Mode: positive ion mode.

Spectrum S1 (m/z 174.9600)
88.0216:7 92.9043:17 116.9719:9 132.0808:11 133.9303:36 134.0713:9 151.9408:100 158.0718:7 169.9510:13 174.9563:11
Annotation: Reads as inorganic or metal-containing ion. This scan alone may not settle the call. (p = 0.78). RT 511 s.

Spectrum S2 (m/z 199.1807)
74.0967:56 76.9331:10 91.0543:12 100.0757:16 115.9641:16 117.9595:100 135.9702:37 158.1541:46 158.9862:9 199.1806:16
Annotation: Ion formula probably C11H23N2O+. RT 512 s.

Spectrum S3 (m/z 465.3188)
71.0494:1[C4H7O+] 145.0859:4[C7H13O3+] 171.1376:1 293.2086:1[C16H30NaO3+ loss of C9H16O3] 321.2397:15[C18H34NaO3+ loss of C7H12O3] 322.2428:2 377.2665:5[C21H38NaO4+ loss of C4H8O2] 465.3187:100[C25H46NaO6+ (precursor)]
Annotation: Ion formula probably C25H46NaO6+. RT 509 s.

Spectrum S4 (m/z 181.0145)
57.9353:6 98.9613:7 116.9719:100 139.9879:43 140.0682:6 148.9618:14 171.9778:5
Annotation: Reads as inorganic or metal-containing ion. (p = 0.80). RT 510 s.

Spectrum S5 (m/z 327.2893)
57.0340:23[C3H5O+] 57.0704:80[C4H9+] 67.0546:20[C5H7+] 71.0858:66[C5H11+] 81.0700:45[C6H9+] 83.0856:29[C6H11+] 85.1013:37[C6H13+] 95.0855:60[C7H11+] 109.1013:39[C8H13+] 327.2896:100[C20H39O3+ (precursor)]
Annotation: Tentatively the lipid MG 17:0 (C20H40O4, [M+H-H2O]+). (p = 0.66). RT 512 s.

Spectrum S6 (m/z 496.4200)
57.0704:28[C4H9+] 71.0858:32[C5H11+] 85.1016:10[C6H13+] 89.0598:100 133.0861:41 177.1121:10 184.0737:9 283.1747:9[C12H27O7+] 283.2636:22 381.0624:6
Annotation: Tentatively 3,6,9,12,15,18-Hexaoxadotriacontan-1-ol, CCCCCCCCCCCCCCOCCOCCOCCOCCOCCOCCO or a related isomer (C26H54O7, [M+NH4]+). Class: Organooxygen compounds. (p = 0.57). RT 512 s.
Possible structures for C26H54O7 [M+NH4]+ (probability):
  0.57 3,6,9,12,15,18-Hexaoxadotriacontan-1-ol, CCCCCCCCCCCCCCOCCOCCOCCOCCOCCOCCO
  0.43 not listed

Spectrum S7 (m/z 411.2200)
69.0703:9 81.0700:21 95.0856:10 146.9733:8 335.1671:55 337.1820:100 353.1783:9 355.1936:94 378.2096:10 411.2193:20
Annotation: Small ions: 95.0856 C7H11+, 81.0700 C6H9+, 69.0703 C5H9+. Formula: undetermined. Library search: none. RT 510 s.

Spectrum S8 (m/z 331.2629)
57.0704:16[C4H9+] 67.0545:16[C5H7+] 81.0700:23[C6H9+] 95.0855:34[C7H11+] 109.1013:25[C8H13+] 119.0854:15[C9H11+] 121.1015:16[C9H13+] 133.1014:21[C10H13+ loss of C12H22O2] 161.1324:18[C12H17+ loss of C10H18O2] 331.2630:100[C22H35O2+ (precursor)]
Annotation: Tentatively the lipid FA 22:4;O (C22H36O3, [M+H-H2O]+). (p = 0.82). RT 511 s.

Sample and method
Species: Escherichia coli
Acquired on: Q Exactive
Study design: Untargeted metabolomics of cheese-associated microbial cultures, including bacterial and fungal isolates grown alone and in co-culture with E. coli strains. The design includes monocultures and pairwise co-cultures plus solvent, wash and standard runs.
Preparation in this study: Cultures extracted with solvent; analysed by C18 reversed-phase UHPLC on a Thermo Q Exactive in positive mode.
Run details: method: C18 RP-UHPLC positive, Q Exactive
Title: cheese cultures - Jan 2018
